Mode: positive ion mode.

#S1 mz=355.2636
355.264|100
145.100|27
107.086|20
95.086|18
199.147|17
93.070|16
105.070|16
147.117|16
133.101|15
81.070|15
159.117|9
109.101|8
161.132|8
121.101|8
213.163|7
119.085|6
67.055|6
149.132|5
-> By mass alone: 161.132 C12H17+, 159.117 C12H15+, 149.132 C11H17+, 147.117 C11H15+, 145.100 C11H13+, 133.101 C10H13+, 121.101 C9H13+, 119.085 C9H11+, 109.101 C8H13+, 107.086 C8H11+, 105.070 C8H9+, 95.086 C7H11+, 93.070 C7H9+, 81.070 C6H9+, 67.055 C5H7+. No formula scored well. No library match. Elutes at 230 s.

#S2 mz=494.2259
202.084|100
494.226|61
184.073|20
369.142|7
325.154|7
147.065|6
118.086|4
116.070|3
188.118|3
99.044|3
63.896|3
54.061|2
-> By mass alone: 147.065 C6H11O4+. Candidate ion formulas, none certain: C25H33N3NaO6+ (90% of fragment height). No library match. Elutes at 230 s.

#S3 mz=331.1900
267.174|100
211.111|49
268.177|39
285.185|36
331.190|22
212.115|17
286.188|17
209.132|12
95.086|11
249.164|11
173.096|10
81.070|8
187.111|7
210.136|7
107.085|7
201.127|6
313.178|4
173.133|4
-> [M+H]+ of C20H26O4; a weak lead is 15-Hydroxy-7-oxodehydroabietic acid, CC(C)(O)c1ccc2c(c1)C(=O)CC1C(C)(C(=O)O)CCCC21C or something close to it. Likely class: Prenol lipids. Confidence 0.66. Elutes at 230 s.
Peaks: 331.190 = C20H27O4+ (precursor); 285.185 = C19H25O2+; 267.174 = C19H23O+; 249.164 = C19H21+; 211.111 = C15H15O+; 209.132 = C16H17+; 201.127 = C14H17O+; 187.111 = C13H15O+; 173.096 = C12H13O+; 107.085 = C8H11+; 95.086 = C7H11+; 81.070 = C6H9+
Chance of each structure for C20H26O4 [M+H]+: 15-Hydroxy-7-oxodehydroabietic acid, CC(C)(O)c1ccc2c(c1)C(=O)CC1C(C)(C(=O)O)CCCC21C: 0.24; C=C(CO)c1ccc2c(c1)C(O)CC1C(C)(C(=O)O)CCCC21C: 0.12; not listed: 0.64

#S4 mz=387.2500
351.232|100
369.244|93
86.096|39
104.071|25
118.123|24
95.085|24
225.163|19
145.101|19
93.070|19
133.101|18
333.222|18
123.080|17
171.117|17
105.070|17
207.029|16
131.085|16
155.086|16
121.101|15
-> By mass alone: 171.117 C13H15+, 155.086 C12H11+, 145.101 C11H13+, 133.101 C10H13+, 131.085 C10H11+, 123.080 C8H11O+, 121.101 C9H13+, 118.123 C6H16NO+, 105.070 C8H9+, 104.071 C4H10NO2+, 95.085 C7H11+, 93.070 C7H9+, 86.096 C5H12N+. Possible markers: 86.096 (leucine or isoleucine immonium). No formula scored well. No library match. Elutes at 230 s.

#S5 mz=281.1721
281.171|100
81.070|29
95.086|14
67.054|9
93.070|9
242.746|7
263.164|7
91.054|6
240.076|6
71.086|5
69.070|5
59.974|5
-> Best ion formula, uncertain: C14H26NaO4+. Confidence 0.62. Elutes at 231 s.
Peaks: 281.171 = C14H26NaO4+ (precursor); 95.086 = C7H11+; 93.070 = C7H9+; 91.054 = C7H7+; 81.070 = C6H9+; 71.086 = C5H11+; 69.070 = C5H9+; 67.054 = C5H7+
Chance of each structure for C14H26O4 [M+Na]+: Tetradecanedioic acid, O=C(O)CCCCCCCCCCCCC(=O)O: 0.31; not listed: 0.69

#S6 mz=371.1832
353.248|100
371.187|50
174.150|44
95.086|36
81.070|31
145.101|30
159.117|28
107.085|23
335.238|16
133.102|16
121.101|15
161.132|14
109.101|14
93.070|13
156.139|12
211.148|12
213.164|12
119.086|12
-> By mass alone: 161.132 C12H17+, 159.117 C12H15+, 156.139 C9H18NO+, 145.101 C11H13+, 133.102 C10H13+, 121.101 C9H13+, 119.086 C9H11+, 109.101 C8H13+, 107.085 C8H11+, 95.086 C7H11+, 93.070 C7H9+, 81.070 C6H9+. No formula scored well. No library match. Elutes at 231 s.

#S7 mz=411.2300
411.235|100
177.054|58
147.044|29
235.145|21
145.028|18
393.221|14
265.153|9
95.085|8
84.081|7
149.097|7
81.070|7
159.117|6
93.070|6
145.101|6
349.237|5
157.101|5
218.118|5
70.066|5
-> By mass alone: 159.117 C12H15+, 157.101 C12H13+, 149.097 C10H13O+, 145.101 C11H13+, 95.085 C7H11+, 93.070 C7H9+, 84.081 C5H10N+, 81.070 C6H9+, 70.066 C4H8N+. Candidate ion formulas, none certain: C21H35N2O4S+ (85% of fragment height). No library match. Elutes at 232 s.

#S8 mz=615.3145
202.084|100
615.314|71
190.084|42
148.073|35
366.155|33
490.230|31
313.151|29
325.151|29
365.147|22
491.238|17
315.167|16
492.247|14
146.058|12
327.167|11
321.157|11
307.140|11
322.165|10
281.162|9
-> Tentatively Urobilinogen, CCC1=C(C)C(Cc2[nH]c(Cc3[nH]c(CC4NC(=O)C(C)=C4CC)c(C)c3CCC(=O)O)c(CCC(=O)O)c2C)NC1=O (C33H44N4O6, [M+Na]+). Likely class: Tetrapyrroles and derivatives. Confidence 0.64. Elutes at 232 s.
Peaks: 615.314 = C33H44N4NaO6+ (precursor); 491.238 = C26H34N3NaO5+•; 490.230 = C26H33N3NaO5+; 366.155 = C19H23N2NaO4+•; 365.147 = C19H22N2NaO4+; 322.165 = C17H24NO5+; 307.140 = C14H19N4O4+; 281.162 = C16H22N2NaO+; 202.084 = C10H13NNaO2+; 190.084 = C9H13NNaO2+; 148.073 = C7H11NNaO+; 146.058 = C7H9NNaO+
Chance of each structure for C33H44N4O6 [M+Na]+: Urobilinogen, CCC1=C(C)C(Cc2[nH]c(Cc3[nH]c(CC4NC(=O)C(C)=C4CC)c(C)c3CCC(=O)O)c(CCC(=O)O)c2C)NC1=O: 0.64; CCC1=C(C)C(Cc2[nH]c(Cc3[nH]c(CC4NC(=O)C(CC)=C4C)c(C)c3CCC(=O)O)c(CCC(=O)O)c2C)NC1=O: 0.04; not listed: 0.32

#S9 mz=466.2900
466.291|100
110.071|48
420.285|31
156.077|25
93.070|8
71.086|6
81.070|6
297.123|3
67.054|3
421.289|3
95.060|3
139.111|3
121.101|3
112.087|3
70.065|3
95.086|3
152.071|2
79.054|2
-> Best ion formula, uncertain: C24H40N3O6+. Confidence 0.64. Elutes at 232 s.
Peaks: 466.291 = C24H40N3O6+ (precursor); 420.285 = C23H38N3O4+; 156.077 = C6H10N3O2+; 152.071 = C8H10NO2+; 139.111 = C9H15O+; 121.101 = C9H13+; 112.087 = C5H10N3+; 110.071 = C5H8N3+; 95.086 = C7H11+; 95.060 = C5H7N2+; 93.070 = C7H9+; 81.070 = C6H9+; 79.054 = C6H7+; 71.086 = C5H11+; 70.065 = C4H8N+; 67.054 = C5H7+

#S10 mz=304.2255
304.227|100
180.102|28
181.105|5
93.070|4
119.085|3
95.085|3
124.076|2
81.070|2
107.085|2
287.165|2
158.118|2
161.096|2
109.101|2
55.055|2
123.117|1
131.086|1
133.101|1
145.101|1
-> Best ion formula, uncertain: C19H30NO2+. Confidence 0.79. Elutes at 232 s.
Peaks: 304.227 = C19H30NO2+ (precursor); 180.102 = C10H14NO2+; 161.096 = C11H13O+; 158.118 = C8H16NO2+; 145.101 = C11H13+; 133.101 = C10H13+; 131.086 = C10H11+; 124.076 = C7H10NO+; 123.117 = C9H15+; 119.085 = C9H11+; 109.101 = C8H13+; 107.085 = C8H11+; 95.085 = C7H11+; 93.070 = C7H9+; 81.070 = C6H9+; 55.055 = C4H7+

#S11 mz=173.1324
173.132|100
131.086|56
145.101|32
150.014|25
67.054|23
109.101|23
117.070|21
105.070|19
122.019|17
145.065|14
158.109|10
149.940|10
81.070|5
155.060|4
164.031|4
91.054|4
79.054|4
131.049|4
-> Ion formula C13H17+; adduct and structure open. A better scan would help confirm this. Confidence 0.97. Elutes at 232 s.
Peaks: 173.132 = C13H17+ (precursor); 158.109 = C12H14+•; 145.101 = C11H13+; 131.086 = C10H11+; 117.070 = C9H9+; 109.101 = C8H13+; 105.070 = C8H9+; 91.054 = C7H7+; 81.070 = C6H9+; 79.054 = C6H7+; 67.054 = C5H7+

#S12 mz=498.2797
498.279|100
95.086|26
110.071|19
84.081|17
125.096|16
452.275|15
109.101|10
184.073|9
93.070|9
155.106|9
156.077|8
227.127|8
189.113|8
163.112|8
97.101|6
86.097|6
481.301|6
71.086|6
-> Neutral losses: CH2O2 to 452.275. By mass alone: 163.112 C11H15O+, 125.096 C8H13O+, 110.071 C5H8N3+, 109.101 C8H13+, 97.101 C7H13+, 95.086 C7H11+, 93.070 C7H9+, 86.097 C5H12N+, 84.081 C5H10N+, 71.086 C5H11+. Possible markers: 110.071 (histidine immonium), 84.081 (lysine or pipecolate immonium). Candidate ion formulas, none certain: C24H40N3O8+ (96% of fragment height). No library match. Elutes at 233 s.

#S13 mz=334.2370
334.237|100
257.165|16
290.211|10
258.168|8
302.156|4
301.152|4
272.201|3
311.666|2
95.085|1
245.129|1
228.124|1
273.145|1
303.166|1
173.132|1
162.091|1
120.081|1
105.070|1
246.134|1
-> Best ion formula, uncertain: C20H32NO3+. A better scan would help confirm this. Elutes at 233 s.

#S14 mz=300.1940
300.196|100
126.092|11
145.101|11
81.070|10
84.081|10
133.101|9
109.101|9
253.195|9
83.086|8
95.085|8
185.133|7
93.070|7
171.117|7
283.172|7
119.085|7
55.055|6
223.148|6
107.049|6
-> Best ion formula, uncertain: C19H26NO2+. A better scan would help confirm this. Confidence 0.66. Elutes at 233 s.
Peaks: 300.196 = C19H26NO2+ (precursor); 223.148 = C17H19+; 185.133 = C14H17+; 171.117 = C13H15+; 145.101 = C11H13+; 133.101 = C10H13+; 126.092 = C7H12NO+; 119.085 = C9H11+; 109.101 = C8H13+; 107.049 = C7H7O+; 95.085 = C7H11+; 93.070 = C7H9+; 84.081 = C5H10N+; 83.086 = C6H11+; 81.070 = C6H9+; 55.055 = C4H7+

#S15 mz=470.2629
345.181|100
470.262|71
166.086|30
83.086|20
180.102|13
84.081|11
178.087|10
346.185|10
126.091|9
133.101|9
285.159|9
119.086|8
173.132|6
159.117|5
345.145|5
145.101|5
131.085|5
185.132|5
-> By mass alone: 173.132 C13H17+, 159.117 C12H15+, 145.101 C11H13+, 133.101 C10H13+, 126.091 C7H12NO+, 119.086 C9H11+, 84.081 C5H10N+, 83.086 C6H11+. No formula scored well. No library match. Elutes at 234 s.

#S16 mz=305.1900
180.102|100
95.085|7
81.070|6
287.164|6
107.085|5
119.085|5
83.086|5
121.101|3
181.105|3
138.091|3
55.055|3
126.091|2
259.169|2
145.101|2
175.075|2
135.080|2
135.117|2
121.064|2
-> By mass alone: 107.085 C8H11+, 95.085 C7H11+, 81.070 C6H9+. No formula scored well. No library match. Elutes at 235 s.

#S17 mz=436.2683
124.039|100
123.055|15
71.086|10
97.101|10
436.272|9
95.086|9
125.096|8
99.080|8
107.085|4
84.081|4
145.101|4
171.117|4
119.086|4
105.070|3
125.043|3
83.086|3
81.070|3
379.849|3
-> Candidate ion formulas, none certain: C24H38NO6+ (86% of fragment height). If C24H38NO6+: peaks explained: 145.101 C11H13+, 125.096 C8H13O+, 107.085 C8H11+, 99.080 C6H11O+, 97.101 C7H13+, 95.086 C7H11+, 71.086 C5H11+. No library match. Elutes at 236 s.

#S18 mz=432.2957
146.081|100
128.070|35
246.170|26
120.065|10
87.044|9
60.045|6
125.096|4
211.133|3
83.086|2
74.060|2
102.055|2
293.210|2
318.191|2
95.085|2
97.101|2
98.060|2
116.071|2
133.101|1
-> Best ion formula, uncertain: C22H42NO7+. A better scan would help confirm this. Confidence 0.74. Elutes at 236 s.
Peaks: 246.170 = C12H24NO4+; 146.081 = C6H12NO3+; 128.070 = C6H10NO2+; 125.096 = C8H13O+; 120.065 = C4H10NO3+; 87.044 = C4H7O2+; 60.045 = C2H6NO+

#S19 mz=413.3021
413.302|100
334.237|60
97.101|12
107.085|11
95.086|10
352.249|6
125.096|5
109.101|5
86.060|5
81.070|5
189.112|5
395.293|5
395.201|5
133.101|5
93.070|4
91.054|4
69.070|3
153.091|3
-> Best ion formula, uncertain: C22H41N2O5+. A better scan would help confirm this. Confidence 0.76. Elutes at 237 s.
Peaks: 413.302 = C22H41N2O5+ (precursor); 352.249 = C20H34NO4+; 334.237 = C20H32NO3+; 189.112 = C9H17O4+; 153.091 = C9H13O2+; 133.101 = C10H13+; 125.096 = C8H13O+; 109.101 = C8H13+; 107.085 = C8H11+; 97.101 = C7H13+; 95.086 = C7H11+; 93.070 = C7H9+; 91.054 = C7H7+; 86.060 = C4H8NO+; 81.070 = C6H9+; 69.070 = C5H9+

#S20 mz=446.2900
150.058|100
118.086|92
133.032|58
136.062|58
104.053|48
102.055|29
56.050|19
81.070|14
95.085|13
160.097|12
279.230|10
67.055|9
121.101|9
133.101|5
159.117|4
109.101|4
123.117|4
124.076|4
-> By mass alone: 160.097 C7H14NO3+, 136.062 C5H6N5+, 133.101 C10H13+, 121.101 C9H13+, 118.086 C5H12NO2+, 102.055 C4H8NO2+, 95.085 C7H11+, 81.070 C6H9+, 67.055 C5H7+, 56.050 C3H6N+. Possible markers: 136.062 (protonated adenine). No formula scored well. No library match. Elutes at 238 s.

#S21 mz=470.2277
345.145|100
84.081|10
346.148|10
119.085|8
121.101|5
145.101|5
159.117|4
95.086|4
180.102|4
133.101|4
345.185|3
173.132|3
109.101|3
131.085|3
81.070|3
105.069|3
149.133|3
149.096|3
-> By mass alone: 119.085 C9H11+, 84.081 C5H10N+. Candidate ion formulas, none certain: C25H32N3O6+ (94% of fragment height). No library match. Elutes at 239 s.

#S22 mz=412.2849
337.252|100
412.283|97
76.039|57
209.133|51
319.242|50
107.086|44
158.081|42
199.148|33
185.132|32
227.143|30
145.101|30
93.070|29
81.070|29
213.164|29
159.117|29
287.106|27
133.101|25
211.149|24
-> Likely formula C26H41NO5 ([M+H-2H2O]+, ion C26H38NO3+). Likely class: Steroids and steroid derivatives. Confidence 0.88. Elutes at 240 s.
Peaks: 412.283 = C26H38NO3+ (precursor); 337.252 = C24H33O+; 319.242 = C24H31+; 227.143 = C16H19O+; 213.164 = C16H21+; 211.149 = C16H19+; 209.133 = C16H17+; 199.148 = C15H19+; 185.132 = C14H17+; 159.117 = C12H15+; 158.081 = C7H12NO3+; 145.101 = C11H13+; 133.101 = C10H13+; 107.086 = C8H11+; 93.070 = C7H9+; 81.070 = C6H9+; 76.039 = C2H6NO2+

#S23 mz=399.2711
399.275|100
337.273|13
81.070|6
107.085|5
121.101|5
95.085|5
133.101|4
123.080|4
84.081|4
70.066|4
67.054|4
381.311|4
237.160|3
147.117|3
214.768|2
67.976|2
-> By mass alone: 147.117 C11H15+, 133.101 C10H13+, 123.080 C8H11O+, 121.101 C9H13+, 107.085 C8H11+, 95.085 C7H11+, 84.081 C5H10N+, 81.070 C6H9+, 70.066 C4H8N+, 67.054 C5H7+. Possible markers: 84.081 (lysine or pipecolate immonium), 70.066 (proline immonium). No formula scored well. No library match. Elutes at 241 s.

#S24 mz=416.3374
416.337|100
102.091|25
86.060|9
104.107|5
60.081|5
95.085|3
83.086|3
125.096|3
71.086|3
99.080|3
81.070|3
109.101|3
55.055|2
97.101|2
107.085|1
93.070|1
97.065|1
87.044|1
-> Best ion formula, uncertain: C23H46NO5+. Confidence 0.85. Elutes at 242 s.
Peaks: 416.337 = C23H46NO5+ (precursor); 125.096 = C8H13O+; 109.101 = C8H13+; 107.085 = C8H11+; 104.107 = C5H14NO+; 102.091 = C5H12NO+; 99.080 = C6H11O+; 97.101 = C7H13+; 97.065 = C6H9O+; 95.085 = C7H11+; 93.070 = C7H9+; 87.044 = C4H7O2+; 86.060 = C4H8NO+; 83.086 = C6H11+; 81.070 = C6H9+; 71.086 = C5H11+; 60.081 = C3H10N+; 55.055 = C4H7+

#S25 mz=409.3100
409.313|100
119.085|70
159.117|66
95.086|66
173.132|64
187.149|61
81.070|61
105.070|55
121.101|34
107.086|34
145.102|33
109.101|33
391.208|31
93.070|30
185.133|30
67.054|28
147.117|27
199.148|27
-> By mass alone: 173.132 C13H17+, 159.117 C12H15+, 147.117 C11H15+, 145.102 C11H13+, 121.101 C9H13+, 119.085 C9H11+, 109.101 C8H13+, 107.086 C8H11+, 105.070 C8H9+, 95.086 C7H11+, 93.070 C7H9+, 81.070 C6H9+, 67.054 C5H7+. No formula scored well. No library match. Elutes at 242 s.

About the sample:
Species: Mus musculus
Instrument: Q Exactive
Sample metadata: strain: C57BL/6N; method: C18 reverse phase, positive mode, Q Exactive; material: stool; extract: methanol-water (1:1); sleep: sleep deprivation; latitude and longitude as deposited: 42.06 N, 87.67 W; treatment: BBS (control); time: surgery
Title: ONR Primary - Stool
